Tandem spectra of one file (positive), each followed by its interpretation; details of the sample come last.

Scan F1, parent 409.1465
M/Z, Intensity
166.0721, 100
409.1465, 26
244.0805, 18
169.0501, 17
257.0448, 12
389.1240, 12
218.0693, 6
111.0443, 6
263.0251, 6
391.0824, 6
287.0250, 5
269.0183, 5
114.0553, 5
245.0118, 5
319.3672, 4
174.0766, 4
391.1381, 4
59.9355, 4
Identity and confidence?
Best ion formula, uncertain: C18H26NaO9+. This scan alone may not settle the call. Observed at 1.9 min.

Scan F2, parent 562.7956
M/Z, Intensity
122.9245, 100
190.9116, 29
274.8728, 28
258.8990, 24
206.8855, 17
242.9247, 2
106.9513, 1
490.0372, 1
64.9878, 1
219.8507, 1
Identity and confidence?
Reads as inorganic or metal-containing ion. Observed at 1.8 min.

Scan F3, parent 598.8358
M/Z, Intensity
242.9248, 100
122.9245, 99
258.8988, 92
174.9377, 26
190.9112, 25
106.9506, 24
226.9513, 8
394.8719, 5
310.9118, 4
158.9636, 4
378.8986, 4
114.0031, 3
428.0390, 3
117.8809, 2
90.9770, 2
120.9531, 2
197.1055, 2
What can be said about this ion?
Reads as inorganic or metal-containing ion. Observed at 1.8 min.

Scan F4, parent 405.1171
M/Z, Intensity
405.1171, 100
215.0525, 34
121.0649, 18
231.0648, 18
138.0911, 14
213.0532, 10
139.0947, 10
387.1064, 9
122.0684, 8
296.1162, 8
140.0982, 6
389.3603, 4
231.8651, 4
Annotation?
Neutral losses: H2O to 387.1064. Fragments with one fitting formula: 138.0911 C8H12NO+, 121.0649 C8H9O+. No confident formula. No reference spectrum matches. Observed at 1.9 min.

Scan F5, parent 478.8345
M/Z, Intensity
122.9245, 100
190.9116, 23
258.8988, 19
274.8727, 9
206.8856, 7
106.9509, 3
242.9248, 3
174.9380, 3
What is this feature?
Reads as inorganic or metal-containing ion. Observed at 1.8 min.

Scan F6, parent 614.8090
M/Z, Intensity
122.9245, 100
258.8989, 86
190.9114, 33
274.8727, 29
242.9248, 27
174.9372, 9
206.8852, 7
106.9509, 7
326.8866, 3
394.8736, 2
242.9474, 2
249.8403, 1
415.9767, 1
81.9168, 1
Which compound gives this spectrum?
Reads as inorganic or metal-containing ion. Observed at 1.8 min.

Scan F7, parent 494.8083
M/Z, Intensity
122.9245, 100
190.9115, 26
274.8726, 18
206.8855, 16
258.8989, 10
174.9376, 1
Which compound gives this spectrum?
Reads as inorganic or metal-containing ion. Observed at 1.8 min.

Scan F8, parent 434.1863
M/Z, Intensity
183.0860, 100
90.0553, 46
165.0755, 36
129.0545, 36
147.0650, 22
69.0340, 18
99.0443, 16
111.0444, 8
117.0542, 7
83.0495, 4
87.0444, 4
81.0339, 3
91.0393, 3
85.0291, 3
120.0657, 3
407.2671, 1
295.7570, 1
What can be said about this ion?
The ion is C15H32NO13+. Class: Glycerolipids. This scan alone may not settle the call. Observed at 1.8 min.
Peak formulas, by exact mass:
  69.0340 C4H5O+
  83.0495 C5H7O+
  87.0444 C4H7O2+
  99.0443 C5H7O2+
  111.0444 C6H7O2+
  117.0542 C5H9O3+
  129.0545 C6H9O3+
  147.0650 C6H11O4+
  165.0755 C6H13O5+
  183.0860 C6H15O6+

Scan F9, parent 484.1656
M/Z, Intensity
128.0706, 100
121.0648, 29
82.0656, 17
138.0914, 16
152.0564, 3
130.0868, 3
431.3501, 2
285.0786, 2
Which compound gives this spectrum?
Candidate ion formulas, none certain: C18H30NO14+ 0.81. Assuming C18H30NO14+: main product ions: 138.0914 C8H12NO+, 128.0706 C6H10NO2+, 121.0648 C8H9O+, 82.0656 C5H8N+. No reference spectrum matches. Observed at 1.9 min.

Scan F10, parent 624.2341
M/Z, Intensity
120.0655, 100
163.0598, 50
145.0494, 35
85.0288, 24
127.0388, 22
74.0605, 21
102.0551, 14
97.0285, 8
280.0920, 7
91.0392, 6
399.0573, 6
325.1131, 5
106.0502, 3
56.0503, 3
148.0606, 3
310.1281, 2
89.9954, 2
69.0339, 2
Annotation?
Best ion formula, uncertain: C22H42NO19+. This ion alone may not settle the call. Observed at 1.8 min.
Peak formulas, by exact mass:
  74.0605 C3H8NO+
  85.0288 C4H5O2+
  91.0392 C3H7O3+
  97.0285 C5H5O2+
  102.0551 C4H8NO2+
  120.0655 C4H10NO3+
  127.0388 C6H7O3+
  145.0494 C6H9O4+
  163.0598 C6H11O5+
  325.1131 C12H21O10+

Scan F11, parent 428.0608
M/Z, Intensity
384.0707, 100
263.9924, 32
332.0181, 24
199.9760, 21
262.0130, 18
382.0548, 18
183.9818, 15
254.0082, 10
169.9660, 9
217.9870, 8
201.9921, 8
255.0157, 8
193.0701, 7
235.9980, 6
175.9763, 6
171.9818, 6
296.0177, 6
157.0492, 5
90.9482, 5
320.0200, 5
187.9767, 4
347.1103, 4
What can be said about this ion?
Probably not a sample metabolite as such: iron adduct ion, FeC13H24O12+. Observed at 1.9 min.

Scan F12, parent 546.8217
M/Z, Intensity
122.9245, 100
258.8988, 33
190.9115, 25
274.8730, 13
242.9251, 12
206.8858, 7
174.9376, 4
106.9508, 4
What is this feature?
Reads as inorganic or metal-containing ion. Observed at 1.8 min.

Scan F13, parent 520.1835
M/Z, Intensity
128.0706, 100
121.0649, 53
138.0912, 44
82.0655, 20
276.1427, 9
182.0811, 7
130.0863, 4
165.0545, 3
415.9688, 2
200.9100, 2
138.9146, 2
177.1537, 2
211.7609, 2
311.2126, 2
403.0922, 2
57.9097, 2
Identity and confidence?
Fragments with one fitting formula: 138.0912 C8H12NO+, 128.0706 C6H10NO2+, 121.0649 C8H9O+. No confident formula. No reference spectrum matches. Observed at 1.9 min.

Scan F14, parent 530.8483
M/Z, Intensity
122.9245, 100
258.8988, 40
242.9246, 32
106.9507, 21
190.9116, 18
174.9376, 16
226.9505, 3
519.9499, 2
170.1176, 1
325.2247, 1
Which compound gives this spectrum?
Reads as inorganic or metal-containing ion. Observed at 1.8 min.

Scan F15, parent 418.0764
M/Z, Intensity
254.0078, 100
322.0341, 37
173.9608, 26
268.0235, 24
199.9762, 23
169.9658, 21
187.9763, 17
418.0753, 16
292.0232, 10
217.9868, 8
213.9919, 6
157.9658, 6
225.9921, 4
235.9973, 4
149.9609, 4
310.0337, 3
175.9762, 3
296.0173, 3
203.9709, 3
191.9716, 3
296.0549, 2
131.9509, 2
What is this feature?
Probably not a sample metabolite as such: iron adduct ion, FeC12H26O12+. Observed at 1.9 min.

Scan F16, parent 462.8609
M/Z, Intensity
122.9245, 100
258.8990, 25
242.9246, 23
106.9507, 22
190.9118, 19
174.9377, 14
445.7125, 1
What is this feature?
Reads as inorganic or metal-containing ion. Observed at 1.8 min.

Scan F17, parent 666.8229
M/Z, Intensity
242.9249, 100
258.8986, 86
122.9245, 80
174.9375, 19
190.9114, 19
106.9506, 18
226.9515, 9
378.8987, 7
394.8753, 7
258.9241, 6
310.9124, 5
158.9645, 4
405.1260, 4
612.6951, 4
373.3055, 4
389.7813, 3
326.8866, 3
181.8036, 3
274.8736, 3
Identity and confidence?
Reads as inorganic or metal-containing ion. Observed at 1.8 min.

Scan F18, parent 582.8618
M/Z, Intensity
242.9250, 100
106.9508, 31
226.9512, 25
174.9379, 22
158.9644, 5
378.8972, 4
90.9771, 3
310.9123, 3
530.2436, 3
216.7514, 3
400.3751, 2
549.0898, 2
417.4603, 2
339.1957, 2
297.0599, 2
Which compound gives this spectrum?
Reads as inorganic or metal-containing ion. Observed at 1.8 min.

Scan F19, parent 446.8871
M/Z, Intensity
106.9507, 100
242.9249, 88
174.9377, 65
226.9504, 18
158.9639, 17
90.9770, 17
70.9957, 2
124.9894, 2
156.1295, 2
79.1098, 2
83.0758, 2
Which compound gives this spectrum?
Reads as inorganic or metal-containing ion. Observed at 1.8 min.

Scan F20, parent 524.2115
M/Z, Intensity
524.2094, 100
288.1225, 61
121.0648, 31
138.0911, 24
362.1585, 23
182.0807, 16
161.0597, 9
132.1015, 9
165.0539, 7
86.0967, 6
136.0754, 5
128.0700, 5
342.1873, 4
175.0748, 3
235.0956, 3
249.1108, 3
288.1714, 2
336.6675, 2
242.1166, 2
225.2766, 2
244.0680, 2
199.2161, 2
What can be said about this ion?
The ion is C25H34NO11+. This scan alone may not settle the call. Observed at 1.9 min.
Structure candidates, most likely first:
  C=CC1C(OC2OC(CO)C(O)C(O)C2O)OC=C(C(=O)OC)C1CCc1cc(C(=O)[O-])c[n+](CC)c1 as [M+H]+ (in silico) (0.05)
  C=CC1C(OC2OC(CO)C(O)C(O)C2O)OC=C(C(=O)OC)C1C=CC1=CC(C(=O)O)=C[N+](C)(C)C1 as [M]+ (in silico) (0.04)
  C=CC1C(OC2OC(CO)C(O)C(O)C2O)OC=C(C(=O)OC)C1CCc1ccc[n+](CCC(=O)O)c1 as [M]+ (in silico) (0.03)
  other (0.88)
Peak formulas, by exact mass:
  86.0967 C5H12N+
  121.0648 C8H9O+
  128.0700 C6H10NO2+
  132.1015 C6H14NO2+
  136.0754 C8H10NO+
  138.0911 C8H12NO+
  161.0597 C10H9O2+
  165.0539 C9H9O3+
  175.0748 C11H11O2+
  182.0807 C9H12NO3+
  235.0956 C13H15O4+
  249.1108 C14H17O4+
  288.1225 C16H18NO4+
  362.1585 C19H24NO6+
  524.2094 C25H34NO11+ (precursor)

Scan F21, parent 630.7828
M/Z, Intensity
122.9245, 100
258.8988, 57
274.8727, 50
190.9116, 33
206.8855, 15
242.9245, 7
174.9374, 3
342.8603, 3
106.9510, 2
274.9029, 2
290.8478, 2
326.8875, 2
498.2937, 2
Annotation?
Reads as inorganic or metal-containing ion. Observed at 1.8 min.

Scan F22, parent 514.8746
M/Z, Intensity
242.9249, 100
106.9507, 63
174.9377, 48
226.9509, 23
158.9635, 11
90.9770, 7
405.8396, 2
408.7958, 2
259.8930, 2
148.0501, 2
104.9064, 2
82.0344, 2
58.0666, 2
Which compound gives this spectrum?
Reads as inorganic or metal-containing ion. Observed at 1.8 min.

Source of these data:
Organism: Rhaphiolepis umbellata
Instrument: Orbitrap Fusion
Study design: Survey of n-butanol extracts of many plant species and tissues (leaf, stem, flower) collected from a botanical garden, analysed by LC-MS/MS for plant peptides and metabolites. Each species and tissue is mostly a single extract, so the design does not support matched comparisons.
Material: stem
Setting: botanical garden, adult live plants
Title: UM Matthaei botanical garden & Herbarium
Tags: Plant peptides
Repository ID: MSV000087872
